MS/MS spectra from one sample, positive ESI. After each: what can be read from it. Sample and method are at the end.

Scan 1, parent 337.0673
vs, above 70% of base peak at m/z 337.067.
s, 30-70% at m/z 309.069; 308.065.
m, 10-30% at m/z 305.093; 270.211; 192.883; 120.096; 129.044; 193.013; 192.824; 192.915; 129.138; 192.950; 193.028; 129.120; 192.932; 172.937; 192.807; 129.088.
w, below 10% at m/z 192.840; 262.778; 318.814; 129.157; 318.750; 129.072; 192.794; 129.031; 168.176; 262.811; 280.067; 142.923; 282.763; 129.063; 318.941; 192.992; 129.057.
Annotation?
Tentative composition C23H13OS+. A better scan would help confirm this. Retention 11.0 min.

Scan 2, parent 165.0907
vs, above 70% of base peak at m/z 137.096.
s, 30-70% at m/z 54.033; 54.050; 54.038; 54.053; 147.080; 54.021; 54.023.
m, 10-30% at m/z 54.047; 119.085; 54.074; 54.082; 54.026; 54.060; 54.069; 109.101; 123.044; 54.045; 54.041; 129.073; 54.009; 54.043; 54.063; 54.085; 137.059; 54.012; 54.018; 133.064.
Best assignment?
The ion is C10H13O2+. Some main peaks are unassigned, so the spectrum may be mixed. Retention 6.9 min.

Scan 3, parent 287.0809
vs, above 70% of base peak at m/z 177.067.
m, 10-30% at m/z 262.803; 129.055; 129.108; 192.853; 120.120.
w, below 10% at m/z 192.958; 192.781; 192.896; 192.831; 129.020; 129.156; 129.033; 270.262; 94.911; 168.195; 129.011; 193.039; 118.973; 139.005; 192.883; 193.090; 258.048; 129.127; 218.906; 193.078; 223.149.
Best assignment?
Tentative composition C9H21O6P2+. Confidence 0.58. Retention 11.4 min.
Structure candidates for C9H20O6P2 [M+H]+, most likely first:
  CCC1(COP(C)(=O)OC)COP(C)(=O)OC1: 38%
  not listed: 62%
Annotated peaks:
  193.039 C3H15O5P2+ loss of C6H6O
  177.067 C7H14O3P+ loss of C2H7O3P
  129.127 C8H17O+ loss of CH4O5P2
  129.055 C6H9O3+ loss of C3H12O3P2
  129.033 C9H5O+ loss of H16O5P2

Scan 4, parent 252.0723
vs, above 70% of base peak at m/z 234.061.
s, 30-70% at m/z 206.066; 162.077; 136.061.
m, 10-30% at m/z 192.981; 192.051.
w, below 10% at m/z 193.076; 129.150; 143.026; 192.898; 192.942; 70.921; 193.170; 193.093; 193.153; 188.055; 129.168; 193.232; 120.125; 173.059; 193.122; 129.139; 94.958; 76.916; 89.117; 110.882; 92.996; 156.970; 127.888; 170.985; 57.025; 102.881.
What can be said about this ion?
C9H10N5O4+; most likely C9H9N5O4 as [M+H]+. No structure assigned. A better scan would help confirm this. Confidence 0.79. Retention 2.8 min.
Structure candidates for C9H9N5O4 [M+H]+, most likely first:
  2-(9H-purin-6-ylamino)butanedioic acid, O=C(O)CC(Nc1ncnc2[nH]cnc12)C(=O)O: 27%
  not listed: 73%
Annotated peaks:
  234.061 C9H8N5O3+ loss of H2O
  206.066 C8H8N5O2+ loss of CH2O2
  192.051 C7H6N5O2+ loss of C2H4O2
  162.077 C7H8N5+ loss of C2H2O4
  136.061 C5H6N5+ loss of C4H4O4

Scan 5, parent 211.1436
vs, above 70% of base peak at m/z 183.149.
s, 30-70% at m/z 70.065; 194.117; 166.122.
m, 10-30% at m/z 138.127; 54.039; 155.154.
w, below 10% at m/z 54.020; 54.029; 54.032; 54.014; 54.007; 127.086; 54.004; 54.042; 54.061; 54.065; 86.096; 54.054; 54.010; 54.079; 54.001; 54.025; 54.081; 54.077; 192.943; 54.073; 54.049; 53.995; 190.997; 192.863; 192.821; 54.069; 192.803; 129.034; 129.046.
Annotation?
Tentatively Cyclo(proline-leucine), CC(C)CC1NC(=O)C2CCCN2C1=O or a related isomer (C11H18N2O2, [M+H]+). Likely class: Carboxylic acids and derivatives. Confidence 0.57. Retention 5.5 min.
Structure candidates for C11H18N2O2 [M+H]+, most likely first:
  Cyclo(proline-leucine), CC(C)CC1NC(=O)C2CCCN2C1=O: 57%
  not listed: 43%
Annotated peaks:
  194.117 C11H16NO2+ loss of NH3
  183.149 C10H19N2O+ loss of CO
  166.122 C10H16NO+ loss of CH3NO
  155.154 C9H19N2+ loss of C2O2
  138.127 C9H16N+ loss of C2H3NO2
  127.086 C6H11N2O+ loss of C5H8O
  86.096 C5H12N+ loss of C6H7NO2
  70.065 C4H8N+ loss of C7H11NO2

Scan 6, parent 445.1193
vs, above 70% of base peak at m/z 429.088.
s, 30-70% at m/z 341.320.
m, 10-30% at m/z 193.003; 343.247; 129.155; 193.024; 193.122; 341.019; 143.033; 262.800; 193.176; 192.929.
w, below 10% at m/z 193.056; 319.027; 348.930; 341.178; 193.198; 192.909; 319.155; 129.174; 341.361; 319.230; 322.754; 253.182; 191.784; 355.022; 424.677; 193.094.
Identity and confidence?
Reads as siloxane background ion. A better scan would help confirm this. Confidence 0.93. Retention 3.0 min.

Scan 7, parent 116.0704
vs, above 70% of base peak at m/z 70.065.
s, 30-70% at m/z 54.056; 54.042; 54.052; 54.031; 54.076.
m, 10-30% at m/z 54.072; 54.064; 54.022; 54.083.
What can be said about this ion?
Tentatively Proline, O=C(O)C1CCCN1 or a related isomer (C5H9NO2, [M+H]+). Some main peaks are unassigned, so the spectrum may be mixed. Retention 5.1 min.

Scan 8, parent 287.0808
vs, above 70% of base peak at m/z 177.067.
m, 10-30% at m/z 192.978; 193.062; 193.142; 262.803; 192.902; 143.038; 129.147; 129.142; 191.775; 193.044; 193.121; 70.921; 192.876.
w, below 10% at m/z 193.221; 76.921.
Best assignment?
Tentative composition C9H21O6P2+. A better scan would help confirm this. Retention 10.4 min.

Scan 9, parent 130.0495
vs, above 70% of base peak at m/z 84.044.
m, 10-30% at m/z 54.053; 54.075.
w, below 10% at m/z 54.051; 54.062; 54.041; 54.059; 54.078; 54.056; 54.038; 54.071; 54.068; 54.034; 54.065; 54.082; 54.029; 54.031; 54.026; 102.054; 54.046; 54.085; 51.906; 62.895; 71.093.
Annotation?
C5H8NO3+; most likely C5H7NO3 as [M+H]+. No structure assigned. Confidence 0.74. Retention 5.1 min.
Structure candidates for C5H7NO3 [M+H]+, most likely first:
  Pyroglutamic acid, O=C1CCC(C(=O)O)N1: 10%
  4-hydroxy-2,3-dihydro-1H-pyrrole-2-carboxylic acid, O=C(O)C1CC(O)=CN1: 10%
  not listed: 80%
Annotated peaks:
  84.044 C4H6NO+ loss of CH2O2

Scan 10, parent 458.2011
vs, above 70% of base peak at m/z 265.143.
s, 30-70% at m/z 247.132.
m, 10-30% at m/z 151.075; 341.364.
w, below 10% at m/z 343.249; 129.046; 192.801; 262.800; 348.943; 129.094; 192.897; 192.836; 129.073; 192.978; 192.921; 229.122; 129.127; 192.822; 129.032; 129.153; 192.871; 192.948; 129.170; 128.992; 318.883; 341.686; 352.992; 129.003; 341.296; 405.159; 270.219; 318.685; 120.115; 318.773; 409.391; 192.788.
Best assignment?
C21H32NO10+; most likely C21H28O10 as [M+NH4]+. No structure assigned. A better scan would help confirm this. Confidence 0.77. Retention 6.7 min.
Annotated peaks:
  265.143 C15H21O4+ loss of C6H11NO6
  247.132 C15H19O3+
  151.075 C9H11O2+

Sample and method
Sample origin: Homo sapiens
Mass spectrometer: LTQ Orbitrap
Method: positive ionization, DDA, LTQ Orbitrap
Treatment: blueberry (Vaccinium corymbosum) supplement
Material: urine
Time: 240 min
Project: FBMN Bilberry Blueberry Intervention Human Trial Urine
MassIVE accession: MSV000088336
